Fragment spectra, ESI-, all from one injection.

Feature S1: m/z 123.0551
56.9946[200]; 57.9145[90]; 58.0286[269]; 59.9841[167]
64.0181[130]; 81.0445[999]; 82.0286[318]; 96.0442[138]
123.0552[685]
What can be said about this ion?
Precursor loses C2H2O to 81.0445. The spectrum may be mixed. Retention 5.5 min. CE 35.

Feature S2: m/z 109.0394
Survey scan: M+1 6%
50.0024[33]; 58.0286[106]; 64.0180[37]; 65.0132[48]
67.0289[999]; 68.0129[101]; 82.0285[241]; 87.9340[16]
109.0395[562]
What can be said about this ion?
Precursor loses HCN to 82.0285, C2H2O to 67.0289. Retention 5.6 min. CE 35.

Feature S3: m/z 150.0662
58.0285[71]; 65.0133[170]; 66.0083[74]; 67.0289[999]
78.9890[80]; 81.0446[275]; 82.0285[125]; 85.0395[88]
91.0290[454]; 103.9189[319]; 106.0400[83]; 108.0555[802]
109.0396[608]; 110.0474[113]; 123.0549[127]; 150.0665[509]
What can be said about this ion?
Precursor loses HCN to 123.0549, C2H2O to 108.0555. Retention 5.6 min. CE 35.

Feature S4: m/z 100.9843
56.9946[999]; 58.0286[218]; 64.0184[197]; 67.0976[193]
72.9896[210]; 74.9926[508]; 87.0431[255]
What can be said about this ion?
Precursor loses CO to 72.9896, CO2 to 56.9946. Retention 5.6 min. CE 35.

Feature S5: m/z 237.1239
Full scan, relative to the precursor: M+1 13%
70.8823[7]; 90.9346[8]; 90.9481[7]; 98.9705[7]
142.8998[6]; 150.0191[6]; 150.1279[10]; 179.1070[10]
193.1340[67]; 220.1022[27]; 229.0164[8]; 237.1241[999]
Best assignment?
Composition C12H17N2O3-; not identified further. This scan alone may not settle the call. Retention 5.6 min. CE 35.

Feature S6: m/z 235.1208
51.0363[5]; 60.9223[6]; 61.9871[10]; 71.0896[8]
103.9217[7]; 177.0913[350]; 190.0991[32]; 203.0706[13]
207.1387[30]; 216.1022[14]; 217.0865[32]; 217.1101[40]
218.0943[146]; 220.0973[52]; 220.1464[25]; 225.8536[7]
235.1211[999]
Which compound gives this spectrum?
Precursor loses NH3 to 218.0943, H2O to 217.1101. Retention 5.6 min. CE 35.

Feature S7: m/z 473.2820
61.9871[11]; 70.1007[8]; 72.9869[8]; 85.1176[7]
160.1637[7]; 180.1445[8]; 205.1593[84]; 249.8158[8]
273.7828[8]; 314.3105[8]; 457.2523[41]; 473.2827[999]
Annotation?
Tentative composition C28H42O4P-. This scan alone may not settle the call. Retention 5.7 min. CE 35.

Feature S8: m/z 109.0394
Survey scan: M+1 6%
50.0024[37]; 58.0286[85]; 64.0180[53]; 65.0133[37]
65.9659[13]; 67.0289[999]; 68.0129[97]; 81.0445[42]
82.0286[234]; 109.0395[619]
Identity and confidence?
Precursor loses HCN to 82.0286, C2H2O to 67.0289. Retention 5.7 min. CE 35.

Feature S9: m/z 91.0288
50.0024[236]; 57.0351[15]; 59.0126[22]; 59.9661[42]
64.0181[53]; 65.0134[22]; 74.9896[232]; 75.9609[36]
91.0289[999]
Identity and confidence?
Precursor loses HCN to 64.0181. Retention 5.8 min. CE 35.

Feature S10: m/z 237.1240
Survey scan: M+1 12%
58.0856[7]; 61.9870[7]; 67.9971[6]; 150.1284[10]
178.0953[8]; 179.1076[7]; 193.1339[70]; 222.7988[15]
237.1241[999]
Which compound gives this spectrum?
Composition C12H17N2O3-; not identified further. This scan alone may not settle the call. Retention 5.8 min. CE 35.

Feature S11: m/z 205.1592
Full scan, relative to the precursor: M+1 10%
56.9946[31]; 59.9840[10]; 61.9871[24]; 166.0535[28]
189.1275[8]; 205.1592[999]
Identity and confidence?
Tentative composition C14H21O-. Retention 5.8 min. CE 35.

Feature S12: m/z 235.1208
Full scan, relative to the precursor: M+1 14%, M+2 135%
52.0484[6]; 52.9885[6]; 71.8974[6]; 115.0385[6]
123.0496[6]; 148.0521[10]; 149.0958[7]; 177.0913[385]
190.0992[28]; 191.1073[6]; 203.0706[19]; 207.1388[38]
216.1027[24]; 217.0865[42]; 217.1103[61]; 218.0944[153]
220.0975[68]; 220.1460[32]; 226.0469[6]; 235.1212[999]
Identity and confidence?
Precursor loses NH3 to 218.0944, H2O to 217.1103. Retention 5.9 min. CE 35.

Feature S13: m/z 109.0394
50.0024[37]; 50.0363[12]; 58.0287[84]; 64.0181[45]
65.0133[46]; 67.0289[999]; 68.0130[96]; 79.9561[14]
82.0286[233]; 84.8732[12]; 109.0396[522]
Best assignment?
Precursor loses HCN to 82.0286, C2H2O to 67.0289. Retention 5.9 min. CE 35.

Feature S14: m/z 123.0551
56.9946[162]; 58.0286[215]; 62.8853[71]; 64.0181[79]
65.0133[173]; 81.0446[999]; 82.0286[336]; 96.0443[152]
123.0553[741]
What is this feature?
Precursor loses HCN to 96.0443, C2H2O to 81.0446. Retention 5.9 min. CE 35.

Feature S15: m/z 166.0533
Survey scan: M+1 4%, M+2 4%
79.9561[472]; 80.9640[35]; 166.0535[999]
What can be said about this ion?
Likely inorganic or metal-containing ion. This scan alone may not settle the call. Retention 6.0 min. CE 35.

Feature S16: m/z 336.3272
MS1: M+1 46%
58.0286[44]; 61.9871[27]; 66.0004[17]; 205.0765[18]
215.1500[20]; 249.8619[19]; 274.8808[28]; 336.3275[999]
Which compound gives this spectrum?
Tentative composition C22H42NO-. This scan alone may not settle the call. Retention 6.0 min. CE 35.

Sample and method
Instrument: Q Exactive
Method: HILIC negative mode DDA
Run type: blank
Dataset: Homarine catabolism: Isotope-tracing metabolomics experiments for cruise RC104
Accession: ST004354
